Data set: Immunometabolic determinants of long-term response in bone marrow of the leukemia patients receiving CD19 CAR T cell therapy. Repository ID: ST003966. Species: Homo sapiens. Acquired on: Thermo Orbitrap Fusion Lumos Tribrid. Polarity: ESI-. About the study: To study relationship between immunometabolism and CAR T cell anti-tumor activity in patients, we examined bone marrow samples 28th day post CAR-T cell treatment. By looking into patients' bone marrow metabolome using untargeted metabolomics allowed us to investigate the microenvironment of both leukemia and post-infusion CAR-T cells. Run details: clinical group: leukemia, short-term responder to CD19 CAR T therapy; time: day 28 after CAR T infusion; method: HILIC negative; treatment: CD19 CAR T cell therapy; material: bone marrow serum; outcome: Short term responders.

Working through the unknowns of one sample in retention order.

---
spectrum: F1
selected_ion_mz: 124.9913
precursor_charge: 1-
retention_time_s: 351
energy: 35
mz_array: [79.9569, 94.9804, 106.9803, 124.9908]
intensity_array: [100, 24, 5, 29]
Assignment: Likely Isethionic acid, O=S(=O)(O)CCO (C2H6O4S, [M-H]-). Class: Organic sulfonic acids and derivatives.
Candidates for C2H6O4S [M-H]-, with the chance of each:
  Isethionic acid, O=S(=O)(O)CCO (0.89)
  not listed (0.11)
Assigned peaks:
  124.9908: C2H5O4S- precursor
  106.9803: C2H3O3S- (H2O lost)
  94.9804: CH3O3S- (CH2O lost)

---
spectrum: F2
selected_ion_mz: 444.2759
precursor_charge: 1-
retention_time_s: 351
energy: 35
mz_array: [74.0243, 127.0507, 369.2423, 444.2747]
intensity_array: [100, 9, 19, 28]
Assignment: Ion formula probably C26H38NO5-.
Assigned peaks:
  444.2747: C26H38NO5- precursor
  369.2423: C24H33O3- (C2H5NO2 lost)
  74.0243: C2H4NO2-

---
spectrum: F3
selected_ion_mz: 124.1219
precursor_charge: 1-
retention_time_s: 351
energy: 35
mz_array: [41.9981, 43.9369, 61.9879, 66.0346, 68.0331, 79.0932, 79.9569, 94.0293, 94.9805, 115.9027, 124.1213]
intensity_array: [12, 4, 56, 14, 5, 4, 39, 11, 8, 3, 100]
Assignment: Not annotated.

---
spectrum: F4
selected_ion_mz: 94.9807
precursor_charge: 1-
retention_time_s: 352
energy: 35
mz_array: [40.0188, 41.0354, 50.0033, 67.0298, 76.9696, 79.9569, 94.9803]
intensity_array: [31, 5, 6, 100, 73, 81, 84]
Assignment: Likely inorganic or metal-containing ion. The spectrum may be mixed.

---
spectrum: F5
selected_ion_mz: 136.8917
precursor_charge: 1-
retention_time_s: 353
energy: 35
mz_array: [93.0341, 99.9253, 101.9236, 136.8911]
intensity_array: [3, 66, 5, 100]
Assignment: Likely inorganic or metal-containing ion.

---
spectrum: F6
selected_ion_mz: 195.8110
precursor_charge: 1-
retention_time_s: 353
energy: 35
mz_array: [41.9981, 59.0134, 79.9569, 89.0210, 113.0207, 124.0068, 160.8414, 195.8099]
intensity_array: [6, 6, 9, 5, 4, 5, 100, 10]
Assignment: Likely inorganic or metal-containing ion. A better scan would help confirm this.

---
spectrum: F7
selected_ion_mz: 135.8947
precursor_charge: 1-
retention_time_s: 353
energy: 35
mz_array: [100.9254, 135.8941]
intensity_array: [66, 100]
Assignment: Likely inorganic or metal-containing ion.

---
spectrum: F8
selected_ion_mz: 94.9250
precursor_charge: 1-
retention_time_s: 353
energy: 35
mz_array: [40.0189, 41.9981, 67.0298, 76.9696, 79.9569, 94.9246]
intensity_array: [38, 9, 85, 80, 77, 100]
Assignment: Likely inorganic or metal-containing ion.

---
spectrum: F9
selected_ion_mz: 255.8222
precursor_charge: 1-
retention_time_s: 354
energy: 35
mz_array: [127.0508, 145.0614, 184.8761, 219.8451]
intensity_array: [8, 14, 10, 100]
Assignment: Likely inorganic or metal-containing ion. A better scan would help confirm this. The spectrum may be mixed.

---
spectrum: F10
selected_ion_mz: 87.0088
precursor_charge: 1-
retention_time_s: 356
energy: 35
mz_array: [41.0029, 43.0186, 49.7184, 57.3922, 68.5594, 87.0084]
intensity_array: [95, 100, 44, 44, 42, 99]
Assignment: Composition C3H3O3-; not identified further.
Assigned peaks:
  87.0084: C3H3O3- precursor
  43.0186: C2H3O- (CO2 lost)
  41.0029: C2HO- (CH2O2 lost)

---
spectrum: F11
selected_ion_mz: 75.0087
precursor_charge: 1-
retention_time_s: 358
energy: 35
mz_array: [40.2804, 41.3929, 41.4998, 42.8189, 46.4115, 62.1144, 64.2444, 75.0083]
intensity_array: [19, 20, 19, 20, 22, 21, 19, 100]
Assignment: Composition C2H3O3-; not identified further. A better scan would help confirm this. Much of the strong signal is not assigned to this ion.

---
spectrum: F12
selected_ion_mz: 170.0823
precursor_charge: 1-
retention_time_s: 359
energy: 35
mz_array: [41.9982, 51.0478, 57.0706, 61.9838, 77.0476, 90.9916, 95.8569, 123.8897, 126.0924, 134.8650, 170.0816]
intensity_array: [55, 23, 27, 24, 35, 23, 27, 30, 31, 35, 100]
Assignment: Ion formula probably C8H12NO3-.

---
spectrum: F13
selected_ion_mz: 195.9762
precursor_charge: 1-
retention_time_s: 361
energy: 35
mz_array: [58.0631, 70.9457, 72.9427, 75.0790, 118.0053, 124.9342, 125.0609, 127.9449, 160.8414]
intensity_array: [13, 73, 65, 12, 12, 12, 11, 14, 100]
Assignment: Likely inorganic or metal-containing ion. The spectrum may be mixed.

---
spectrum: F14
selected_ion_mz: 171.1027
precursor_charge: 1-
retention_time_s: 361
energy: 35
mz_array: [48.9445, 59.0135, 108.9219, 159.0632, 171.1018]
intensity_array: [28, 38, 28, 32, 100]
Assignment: Composition C9H15O3-; not identified further.

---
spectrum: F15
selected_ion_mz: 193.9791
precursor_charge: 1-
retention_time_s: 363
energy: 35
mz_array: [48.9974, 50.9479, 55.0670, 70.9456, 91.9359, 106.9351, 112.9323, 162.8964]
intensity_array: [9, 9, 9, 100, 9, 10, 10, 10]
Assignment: Likely inorganic or metal-containing ion.

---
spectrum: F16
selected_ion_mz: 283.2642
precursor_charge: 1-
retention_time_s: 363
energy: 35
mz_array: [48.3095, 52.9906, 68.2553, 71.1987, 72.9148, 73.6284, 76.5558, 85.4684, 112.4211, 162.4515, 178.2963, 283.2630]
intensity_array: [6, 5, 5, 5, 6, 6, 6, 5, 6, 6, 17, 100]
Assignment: Ion formula probably C18H35O2-. A better scan would help confirm this.

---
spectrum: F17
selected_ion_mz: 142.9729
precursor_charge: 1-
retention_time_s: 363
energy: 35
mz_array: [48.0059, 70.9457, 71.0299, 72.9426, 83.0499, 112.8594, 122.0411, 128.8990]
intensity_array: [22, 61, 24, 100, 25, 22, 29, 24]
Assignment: Likely inorganic or metal-containing ion.

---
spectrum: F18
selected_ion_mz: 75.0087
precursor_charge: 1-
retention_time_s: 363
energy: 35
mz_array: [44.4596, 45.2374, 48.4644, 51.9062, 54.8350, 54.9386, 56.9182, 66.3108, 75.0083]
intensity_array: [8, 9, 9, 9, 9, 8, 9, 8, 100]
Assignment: Ion formula probably C2H3O3-.

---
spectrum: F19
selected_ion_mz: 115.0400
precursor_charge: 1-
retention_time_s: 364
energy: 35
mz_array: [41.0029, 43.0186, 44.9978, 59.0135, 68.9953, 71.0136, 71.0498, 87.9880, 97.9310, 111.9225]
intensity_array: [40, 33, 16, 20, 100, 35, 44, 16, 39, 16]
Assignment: Composition C5H7O3-; not identified further.
Assigned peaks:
  71.0498: C4H7O- (CO2 lost)
  71.0136: C3H3O2- (C2H4O lost)
  59.0135: C2H3O2- (C3H4O lost)
  44.9978: CHO2- (C4H6O lost)
  43.0186: C2H3O- (C3H4O2 lost)
  41.0029: C2HO- (C3H6O2 lost)
